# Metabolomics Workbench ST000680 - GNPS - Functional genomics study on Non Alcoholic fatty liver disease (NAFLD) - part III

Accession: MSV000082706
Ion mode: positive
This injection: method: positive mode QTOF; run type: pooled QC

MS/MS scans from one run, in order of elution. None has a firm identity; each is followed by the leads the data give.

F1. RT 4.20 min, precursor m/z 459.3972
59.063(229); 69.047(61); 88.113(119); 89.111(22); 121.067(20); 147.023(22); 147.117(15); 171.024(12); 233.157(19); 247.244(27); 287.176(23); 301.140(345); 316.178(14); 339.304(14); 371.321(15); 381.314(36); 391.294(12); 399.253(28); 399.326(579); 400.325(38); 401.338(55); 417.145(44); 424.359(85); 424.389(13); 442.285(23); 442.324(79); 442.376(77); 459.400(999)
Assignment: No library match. Formula: undetermined. Mass differences fit H2O + NH3 to 424.359. By mass alone: 88.113 C5H14N+.

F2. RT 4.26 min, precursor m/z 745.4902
163.111(26) [C11H15O+]; 203.144(14); 219.174(594) [C15H23O+]; 672.406(23); 728.463(110) [C44H62N3O6+ (NH3 lost)]; 745.489(999) [C44H65N4O6+ precursor]
Assignment: [M+NH4]+ of C44H61N3O6; best candidate, uncertain: CC(C)(C)c1cc(Cn2c(=O)n(Cc3cc(C(C)(C)C)c(O)c(C(C)(C)C)c3)c(=O)n(Cc3cc(C(C)(C)C)c(O)c(C(C)(C)C)c3)c2=O)ccc1O. Likely class: Benzene and substituted derivatives. Confidence 0.67.
Chance of each structure for C44H61N3O6 [M+NH4]+: CC(C)(C)c1cc(Cn2c(=O)n(Cc3cc(C(C)(C)C)c(O)c(C(C)(C)C)c3)c(=O)n(Cc3cc(C(C)(C)C)c(O)c(C(C)(C)C)c3)c2=O)ccc1O 67%; none of these 33%

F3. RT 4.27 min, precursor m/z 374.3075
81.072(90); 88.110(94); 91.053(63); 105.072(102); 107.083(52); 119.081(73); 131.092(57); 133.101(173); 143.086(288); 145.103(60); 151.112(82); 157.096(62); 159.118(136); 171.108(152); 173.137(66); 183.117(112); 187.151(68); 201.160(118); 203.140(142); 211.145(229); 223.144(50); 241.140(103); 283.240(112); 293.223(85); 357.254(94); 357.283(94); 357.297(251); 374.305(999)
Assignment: Ion formula probably C24H40NO2+. A better scan would help confirm this.

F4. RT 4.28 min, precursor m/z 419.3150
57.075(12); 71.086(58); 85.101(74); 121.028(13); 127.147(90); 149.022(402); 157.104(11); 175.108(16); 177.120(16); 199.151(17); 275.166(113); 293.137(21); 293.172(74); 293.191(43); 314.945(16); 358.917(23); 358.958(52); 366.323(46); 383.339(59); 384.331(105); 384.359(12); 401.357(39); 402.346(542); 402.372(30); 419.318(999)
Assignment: Ion C26H43O4+, likely [M+H]+ of C26H42O4; structure open.

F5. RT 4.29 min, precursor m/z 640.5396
89.059(16); 133.085(31); 177.112(21); 219.167(8); 221.129(8); 250.176(6); 253.282(7); 265.164(26) [C12H25O6+]; 327.172(5); 327.203(5); 362.319(5); 371.233(20); 385.365(15); 579.495(9); 582.503(19); 595.307(16); 605.468(8); 623.302(9); 623.414(9); 623.482(52); 623.513(161) [C34H71O9+ (NH3 lost)]; 640.537(999) [C34H74NO9+ precursor]
Assignment: Ion formula probably C34H74NO9+. This spectrum alone may not be enough to confirm it. Confidence 0.58.
Chance of each structure for C34H70O9 [M+NH4]+: CCCCCCCCCCCCCCCCCCOCCOCCOCCOCCOCCOCCOCCOCCO 28%; none of these 72%

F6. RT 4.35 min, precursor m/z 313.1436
57.076(46); 59.062(56); 91.055(737) [C7H7+]; 101.115(46); 121.032(25); 149.024(999) [C8H5O3+]; 170.078(40); 205.086(310) [C12H13O3+]; 271.143(38); 313.144(632) [C19H21O4+ precursor]
Assignment: Likely Benzyl butyl phthalate, CCCCOC(=O)c1ccccc1C(=O)OCc1ccccc1 or a close isomer (C19H20O4, [M+H]+). Likely class: Benzene and substituted derivatives. Confidence 0.81.
Chance of each structure for C19H20O4 [M+H]+: Benzyl butyl phthalate, CCCCOC(=O)c1ccccc1C(=O)OCc1ccccc1 45%; none of these 55%

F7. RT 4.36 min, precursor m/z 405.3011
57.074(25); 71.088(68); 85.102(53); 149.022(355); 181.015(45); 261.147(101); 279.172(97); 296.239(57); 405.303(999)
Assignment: Ion formula probably C25H41O4+. A better scan would help confirm this.

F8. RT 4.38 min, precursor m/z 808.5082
184.070(131); 309.243(945) [C19H33O3+]; 339.303(32); 353.106(44); 385.274(999); 619.464(58); 625.467(24); 625.504(87) [C37H69O7+]; 755.448(32); 755.491(265) [C41H72O10P+ (C3H3N lost)]; 773.484(220); 773.517(97); 790.544(163); 790.573(43); 791.470(147); 791.499(465)
Assignment: Ion formula probably C44H75NO10P+.
